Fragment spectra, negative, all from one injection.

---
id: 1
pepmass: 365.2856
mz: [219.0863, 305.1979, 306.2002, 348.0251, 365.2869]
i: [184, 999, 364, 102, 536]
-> Best ion formula, uncertain: C26H37O-. Another ion of the same compound would help confirm this. Some main peaks are unassigned, so the spectrum may be mixed. RT 10.7 min.

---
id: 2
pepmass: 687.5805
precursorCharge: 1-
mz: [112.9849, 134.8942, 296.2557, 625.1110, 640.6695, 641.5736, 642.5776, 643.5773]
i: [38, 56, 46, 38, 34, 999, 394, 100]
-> Likely inorganic or metal-containing ion. (p = 0.80). RT 10.7 min.

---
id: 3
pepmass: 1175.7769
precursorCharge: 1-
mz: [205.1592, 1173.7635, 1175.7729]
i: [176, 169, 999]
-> Best ion formula, uncertain: C66H112O15P-. This scan alone may not settle the call. (p = 0.70). RT 10.7 min.
Annotated peaks: 205.1592 C14H21O-; 1175.7729 precursor

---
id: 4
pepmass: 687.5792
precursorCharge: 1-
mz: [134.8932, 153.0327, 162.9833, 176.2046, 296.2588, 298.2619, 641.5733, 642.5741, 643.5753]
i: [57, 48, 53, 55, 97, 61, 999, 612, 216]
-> Likely inorganic or metal-containing ion. (p = 0.80). RT 10.7 min.

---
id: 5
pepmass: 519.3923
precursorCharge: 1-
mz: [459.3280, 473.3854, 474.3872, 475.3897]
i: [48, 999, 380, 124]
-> Best ion formula, uncertain: C28H55O8-. This scan alone may not settle the call. (p = 0.84). RT 10.7 min.
Annotated peaks: 473.3854 C27H53O6- loss of CH2O2

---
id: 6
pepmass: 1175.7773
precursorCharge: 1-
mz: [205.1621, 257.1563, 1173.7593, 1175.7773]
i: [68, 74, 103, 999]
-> The ion is C73H107O12-. This scan alone may not settle the call. RT 10.7 min.

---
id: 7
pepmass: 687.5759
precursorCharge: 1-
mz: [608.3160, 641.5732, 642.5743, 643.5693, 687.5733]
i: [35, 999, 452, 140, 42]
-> Likely inorganic or metal-containing ion. (p = 0.80). RT 10.8 min.

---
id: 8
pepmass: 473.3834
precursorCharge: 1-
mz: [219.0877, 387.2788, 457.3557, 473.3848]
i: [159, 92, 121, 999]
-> The ion is C27H53O6-. This scan alone may not settle the call. RT 10.8 min.

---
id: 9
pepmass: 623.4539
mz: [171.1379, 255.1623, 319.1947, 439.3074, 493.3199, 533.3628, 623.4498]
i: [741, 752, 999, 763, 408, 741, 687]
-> Best ion formula, uncertain: C36H63O8-. This scan alone may not settle the call. RT 10.8 min.

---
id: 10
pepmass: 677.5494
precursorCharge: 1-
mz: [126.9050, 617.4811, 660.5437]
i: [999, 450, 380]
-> Likely inorganic or metal-containing ion. This scan alone may not settle the call. (p = 0.78). RT 10.8 min.

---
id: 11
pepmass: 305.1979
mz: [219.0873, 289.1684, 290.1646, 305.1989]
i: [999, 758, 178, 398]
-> Best ion formula, uncertain: C15H29O6-. This scan alone may not settle the call. (p = 0.79). RT 10.8 min.
Annotated peaks: 219.0873 C9H15O6- loss of C6H14; 305.1989 precursor

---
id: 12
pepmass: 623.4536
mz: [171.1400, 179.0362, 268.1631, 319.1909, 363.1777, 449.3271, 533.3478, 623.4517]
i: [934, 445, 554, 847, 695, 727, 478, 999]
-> Best ion formula, uncertain: C36H63O8-. This scan alone may not settle the call. (p = 0.72). RT 10.8 min.
Annotated peaks: 171.1400 C10H19O2-; 319.1909 C19H27O4-; 449.3271 C27H45O5-; 623.4517 precursor

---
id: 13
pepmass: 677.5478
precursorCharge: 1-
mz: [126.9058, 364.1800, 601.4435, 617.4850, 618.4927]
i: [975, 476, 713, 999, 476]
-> Likely inorganic or metal-containing ion. This scan alone may not settle the call. (p = 0.78). RT 10.9 min.

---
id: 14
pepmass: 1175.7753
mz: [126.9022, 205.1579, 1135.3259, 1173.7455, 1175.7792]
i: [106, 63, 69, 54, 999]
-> Best ion formula, uncertain: C73H107O12-. RT 10.9 min.

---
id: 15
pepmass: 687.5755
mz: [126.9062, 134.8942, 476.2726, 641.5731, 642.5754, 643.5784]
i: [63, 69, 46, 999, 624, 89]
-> Likely inorganic or metal-containing ion. (p = 0.80). RT 10.9 min.

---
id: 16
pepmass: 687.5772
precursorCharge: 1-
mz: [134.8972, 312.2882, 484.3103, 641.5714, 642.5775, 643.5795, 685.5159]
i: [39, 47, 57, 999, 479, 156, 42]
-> Likely inorganic or metal-containing ion. (p = 0.80). RT 10.9 min.

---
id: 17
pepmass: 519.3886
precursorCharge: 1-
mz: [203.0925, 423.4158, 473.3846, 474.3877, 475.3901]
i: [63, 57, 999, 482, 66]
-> Best ion formula, uncertain: C28H55O8-. (p = 0.72). RT 10.9 min.
Annotated peaks: 203.0925 C9H15O5-; 473.3846 C27H53O6- loss of CH2O2

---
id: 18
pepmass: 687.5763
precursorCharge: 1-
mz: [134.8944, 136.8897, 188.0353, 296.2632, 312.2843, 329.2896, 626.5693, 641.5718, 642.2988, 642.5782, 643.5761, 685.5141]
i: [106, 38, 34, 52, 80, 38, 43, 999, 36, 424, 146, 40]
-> Likely inorganic or metal-containing ion. (p = 0.80). RT 11.0 min.

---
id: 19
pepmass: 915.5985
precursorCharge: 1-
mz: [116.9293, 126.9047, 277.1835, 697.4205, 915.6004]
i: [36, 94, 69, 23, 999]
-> Best ion formula, uncertain: C56H83O10-. This scan alone may not settle the call. RT 11.0 min.

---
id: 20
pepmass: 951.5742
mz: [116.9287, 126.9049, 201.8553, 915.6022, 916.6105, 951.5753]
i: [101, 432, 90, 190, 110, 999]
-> Best ion formula, uncertain: C56H84ClO10-. Another ion of the same compound would help confirm this. RT 11.0 min.

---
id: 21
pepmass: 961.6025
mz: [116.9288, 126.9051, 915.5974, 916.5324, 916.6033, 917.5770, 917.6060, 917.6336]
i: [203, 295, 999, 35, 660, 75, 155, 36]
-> Best ion formula, uncertain: C50H90O15P-. (p = 0.59). RT 11.0 min.
Annotated peaks: 915.5974 C49H88O13P- loss of CH2O2; 916.6033 C49H89O13P-•; 917.5770 C48H86O14P- loss of C2H4O

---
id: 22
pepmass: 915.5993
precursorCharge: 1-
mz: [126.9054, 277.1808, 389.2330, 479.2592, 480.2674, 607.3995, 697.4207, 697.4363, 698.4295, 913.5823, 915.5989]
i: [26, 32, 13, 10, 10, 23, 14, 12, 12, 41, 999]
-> Best ion formula, uncertain: C56H83O10-. This scan alone may not settle the call. RT 11.0 min.

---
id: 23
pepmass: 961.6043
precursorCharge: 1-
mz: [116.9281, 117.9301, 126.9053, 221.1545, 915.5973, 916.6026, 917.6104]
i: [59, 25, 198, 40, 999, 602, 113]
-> Best ion formula, uncertain: C50H90O15P-. (p = 0.59). RT 11.0 min.
Annotated peaks: 221.1545 C14H21O2-; 915.5973 C49H88O13P- loss of CH2O2; 916.6026 C49H89O13P-•; 917.6104 C49H90O13P- loss of CO2

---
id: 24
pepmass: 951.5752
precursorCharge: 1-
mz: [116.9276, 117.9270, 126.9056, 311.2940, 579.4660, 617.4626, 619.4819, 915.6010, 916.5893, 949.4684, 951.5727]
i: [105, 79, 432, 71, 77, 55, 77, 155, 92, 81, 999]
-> Best ion formula, uncertain: C56H84ClO10-. Another ion of the same compound would help confirm this. RT 11.0 min.

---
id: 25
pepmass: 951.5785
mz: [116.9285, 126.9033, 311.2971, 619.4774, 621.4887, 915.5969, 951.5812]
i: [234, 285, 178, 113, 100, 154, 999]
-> Best ion formula, uncertain: C56H84ClO10-. Another ion of the same compound would help confirm this. RT 11.1 min.

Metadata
Species: Asparagopsis taxiformis
Acquired on: Bruker timsTOF
Preparation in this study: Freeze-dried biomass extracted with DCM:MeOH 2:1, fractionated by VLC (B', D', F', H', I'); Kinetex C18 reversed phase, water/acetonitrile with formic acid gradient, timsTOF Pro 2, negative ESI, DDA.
Extract: crude extract
Time: Fall
Material: gametophyte thalli
Sampling year: 2022
Sample: sample source: sample
Project: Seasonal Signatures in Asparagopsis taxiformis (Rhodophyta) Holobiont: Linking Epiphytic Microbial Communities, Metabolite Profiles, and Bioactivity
